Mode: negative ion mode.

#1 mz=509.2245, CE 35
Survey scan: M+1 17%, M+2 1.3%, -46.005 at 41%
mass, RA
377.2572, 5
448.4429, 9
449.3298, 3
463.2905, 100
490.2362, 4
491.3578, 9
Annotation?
Composition C22H37O13-; not identified further. This scan alone may not settle the call. Some main peaks are unassigned, so the spectrum may be mixed. RT 2461 s.

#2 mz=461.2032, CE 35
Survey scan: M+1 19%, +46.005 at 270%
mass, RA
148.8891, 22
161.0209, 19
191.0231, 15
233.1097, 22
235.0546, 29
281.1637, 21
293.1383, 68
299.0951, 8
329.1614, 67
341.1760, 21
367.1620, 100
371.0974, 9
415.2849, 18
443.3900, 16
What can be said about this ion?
Tentative composition C21H33O11-. Estimated probability 0.79. RT 2467 s.
Assigned peaks: 367.1620 = C15H27O10- | 329.1614 = C16H25O7- | 293.1383 = C16H21O5-

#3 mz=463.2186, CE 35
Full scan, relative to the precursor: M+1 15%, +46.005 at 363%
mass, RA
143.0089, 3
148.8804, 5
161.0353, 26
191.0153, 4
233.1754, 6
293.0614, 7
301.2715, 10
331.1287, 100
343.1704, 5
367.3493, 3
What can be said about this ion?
Tentative composition C21H35O11-. This ion alone may not settle the call. Some main peaks are unassigned, so the spectrum may be mixed. RT 2473 s.

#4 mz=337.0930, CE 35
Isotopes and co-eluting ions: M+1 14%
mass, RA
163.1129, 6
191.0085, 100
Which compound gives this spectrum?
Tentative composition C16H17O8-. This scan alone may not settle the call. Some main peaks are unassigned, so the spectrum may be mixed. RT 2513 s.

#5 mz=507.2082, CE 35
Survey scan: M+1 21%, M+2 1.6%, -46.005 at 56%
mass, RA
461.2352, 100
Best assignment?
Composition C22H35O13-; not identified further. This ion alone may not settle the call. Some main peaks are unassigned, so the spectrum may be mixed. RT 2598 s.

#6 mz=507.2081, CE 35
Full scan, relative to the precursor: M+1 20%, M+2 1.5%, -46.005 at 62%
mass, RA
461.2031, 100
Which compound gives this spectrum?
Tentative composition C22H35O13-. This scan alone may not settle the call. Estimated probability 0.76. RT 2602 s.
Assigned peaks: 461.2031 = C21H33O11-

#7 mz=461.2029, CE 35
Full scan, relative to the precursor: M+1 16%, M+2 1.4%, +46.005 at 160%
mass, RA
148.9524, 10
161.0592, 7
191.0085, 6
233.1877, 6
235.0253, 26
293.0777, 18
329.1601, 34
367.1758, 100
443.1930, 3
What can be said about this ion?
Composition C21H33O11-; not identified further. This scan alone may not settle the call. Estimated probability 0.92. RT 2602 s.
Assigned peaks: 367.1758 = C19H27O7- | 329.1601 = C16H25O7- | 235.0253 = C11H7O6-

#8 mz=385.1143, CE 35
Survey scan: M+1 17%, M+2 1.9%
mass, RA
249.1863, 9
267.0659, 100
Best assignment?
Tentative composition C17H21O10-. This ion alone may not settle the call. Estimated probability 0.66. RT 2607 s.
Assigned peaks: 267.0659 = C16H11O4-

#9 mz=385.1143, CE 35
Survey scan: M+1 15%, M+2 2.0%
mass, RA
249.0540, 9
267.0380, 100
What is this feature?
Tentative composition C17H21O10-. This ion alone may not settle the call. RT 2608 s.

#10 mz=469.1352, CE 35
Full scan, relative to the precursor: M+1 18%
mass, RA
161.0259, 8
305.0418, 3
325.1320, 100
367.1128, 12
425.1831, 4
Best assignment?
Composition C21H25O12-; not identified further. This scan alone may not settle the call. RT 2643 s.

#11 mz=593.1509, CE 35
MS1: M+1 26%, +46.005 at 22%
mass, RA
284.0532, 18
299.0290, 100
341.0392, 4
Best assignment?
Tentative composition C27H29O15-. This scan alone may not settle the call. Some main peaks are unassigned, so the spectrum may be mixed. RT 2817 s.

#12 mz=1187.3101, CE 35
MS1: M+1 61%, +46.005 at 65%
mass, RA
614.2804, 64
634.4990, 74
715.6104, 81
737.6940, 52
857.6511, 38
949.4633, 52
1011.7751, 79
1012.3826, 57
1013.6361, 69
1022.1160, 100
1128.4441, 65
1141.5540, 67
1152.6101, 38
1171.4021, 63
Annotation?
Tentative composition C54H59O30-. Some main peaks are unassigned, so the spectrum may be mixed. RT 2822 s.

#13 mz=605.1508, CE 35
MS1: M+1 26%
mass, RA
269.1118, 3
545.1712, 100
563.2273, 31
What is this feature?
Composition C28H29O15-; not identified further. This scan alone may not settle the call. RT 2844 s.

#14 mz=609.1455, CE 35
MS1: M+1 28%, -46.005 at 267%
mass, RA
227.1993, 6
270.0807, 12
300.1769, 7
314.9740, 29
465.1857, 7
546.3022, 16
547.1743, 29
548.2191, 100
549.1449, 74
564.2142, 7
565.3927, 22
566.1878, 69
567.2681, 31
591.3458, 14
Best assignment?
Tentative composition C27H29O16-. This scan alone may not settle the call. Some main peaks are unassigned, so the spectrum may be mixed. RT 2856 s.

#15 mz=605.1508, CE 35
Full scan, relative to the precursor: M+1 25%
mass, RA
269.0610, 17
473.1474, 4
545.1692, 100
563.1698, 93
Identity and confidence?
Tentative composition C28H29O15-. RT 2869 s.

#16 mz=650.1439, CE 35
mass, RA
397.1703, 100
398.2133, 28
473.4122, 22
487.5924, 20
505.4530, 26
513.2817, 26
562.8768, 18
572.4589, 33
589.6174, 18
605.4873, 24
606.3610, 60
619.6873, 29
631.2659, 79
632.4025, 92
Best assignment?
Tentative composition C29H29O17-. What was isolated is the M+1 isotope of that ion. RT 2872 s.

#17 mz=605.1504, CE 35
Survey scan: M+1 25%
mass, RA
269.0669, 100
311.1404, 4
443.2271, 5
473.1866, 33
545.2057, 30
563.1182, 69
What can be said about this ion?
Composition C28H29O15-; not identified further. This scan alone may not settle the call. Some main peaks are unassigned, so the spectrum may be mixed. RT 2916 s.

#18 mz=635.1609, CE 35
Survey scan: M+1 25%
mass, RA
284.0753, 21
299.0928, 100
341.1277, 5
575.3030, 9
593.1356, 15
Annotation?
[M-H]- of C29H32O16; a weak lead is COc1ccc(-c2cc(=O)c3c(O)cc(OC4OC(COC(C)=O)C(O)C(O)C4OC4OCC(O)(CO)C4O)cc3o2)cc1O or something close to it. Class: Flavonoids. This scan alone may not settle the call. Estimated probability 0.52. RT 2955 s.
Assigned peaks: 299.0928 = C17H15O5-

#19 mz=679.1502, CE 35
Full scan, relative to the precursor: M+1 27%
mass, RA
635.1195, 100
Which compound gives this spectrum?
Composition C30H31O18-; not identified further. This scan alone may not settle the call. RT 2959 s.

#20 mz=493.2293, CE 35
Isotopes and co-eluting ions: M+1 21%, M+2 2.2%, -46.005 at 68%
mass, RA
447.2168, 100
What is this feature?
Tentative composition C22H37O12-. This scan alone may not settle the call. RT 3006 s.

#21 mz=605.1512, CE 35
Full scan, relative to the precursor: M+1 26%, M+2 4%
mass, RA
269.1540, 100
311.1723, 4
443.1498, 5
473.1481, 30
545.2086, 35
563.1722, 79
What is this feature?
Tentative composition C28H29O15-. RT 3049 s.

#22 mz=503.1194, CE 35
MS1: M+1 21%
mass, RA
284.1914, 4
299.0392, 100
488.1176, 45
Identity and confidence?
Composition C24H23O12-; not identified further. This scan alone may not settle the call. RT 3088 s.

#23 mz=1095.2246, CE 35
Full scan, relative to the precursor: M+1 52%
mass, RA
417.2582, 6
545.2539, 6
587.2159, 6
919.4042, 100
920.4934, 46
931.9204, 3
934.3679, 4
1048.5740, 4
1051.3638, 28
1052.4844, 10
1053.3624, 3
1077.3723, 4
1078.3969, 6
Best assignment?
Tentative composition C50H47O28-. Some main peaks are unassigned, so the spectrum may be mixed. RT 3098 s.

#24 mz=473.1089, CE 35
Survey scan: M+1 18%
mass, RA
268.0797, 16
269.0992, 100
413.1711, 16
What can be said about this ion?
Composition C23H21O11-; not identified further. This scan alone may not settle the call. RT 3103 s.

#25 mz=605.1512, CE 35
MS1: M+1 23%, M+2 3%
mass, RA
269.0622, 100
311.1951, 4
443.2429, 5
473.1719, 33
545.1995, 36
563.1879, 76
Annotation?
Tentative composition C28H29O15-. Some main peaks are unassigned, so the spectrum may be mixed. RT 3105 s.

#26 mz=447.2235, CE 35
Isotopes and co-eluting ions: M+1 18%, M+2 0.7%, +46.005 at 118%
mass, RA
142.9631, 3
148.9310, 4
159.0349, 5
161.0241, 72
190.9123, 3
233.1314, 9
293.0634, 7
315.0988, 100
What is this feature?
Composition C21H35O10-; not identified further. This scan alone may not settle the call. Some main peaks are unassigned, so the spectrum may be mixed. RT 3138 s.

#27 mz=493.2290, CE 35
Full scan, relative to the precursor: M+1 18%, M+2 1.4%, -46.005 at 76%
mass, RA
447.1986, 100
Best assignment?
Tentative composition C22H37O12-. This scan alone may not settle the call. Some main peaks are unassigned, so the spectrum may be mixed. RT 3139 s.

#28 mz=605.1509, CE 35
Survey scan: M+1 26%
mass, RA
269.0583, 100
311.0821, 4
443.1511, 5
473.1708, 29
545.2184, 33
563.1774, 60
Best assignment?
Composition C28H29O15-; not identified further. This scan alone may not settle the call. Some main peaks are unassigned, so the spectrum may be mixed. RT 3178 s.

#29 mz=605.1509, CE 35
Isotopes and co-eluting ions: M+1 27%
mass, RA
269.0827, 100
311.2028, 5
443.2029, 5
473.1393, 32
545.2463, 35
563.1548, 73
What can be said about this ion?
Composition C28H29O15-; not identified further. This scan alone may not settle the call. Some main peaks are unassigned, so the spectrum may be mixed. RT 3233 s.

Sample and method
Listed for the study as a whole: Petroselinum crispum, blank sample
Acquired on: LTQ-FT (Thermo Fisher Scientific)
Sample: organism: Petroselinum crispum; cultivar: Paramount; treatment: greenhouse grown, 34S labeled
Project: LC-MS analysis of parsley
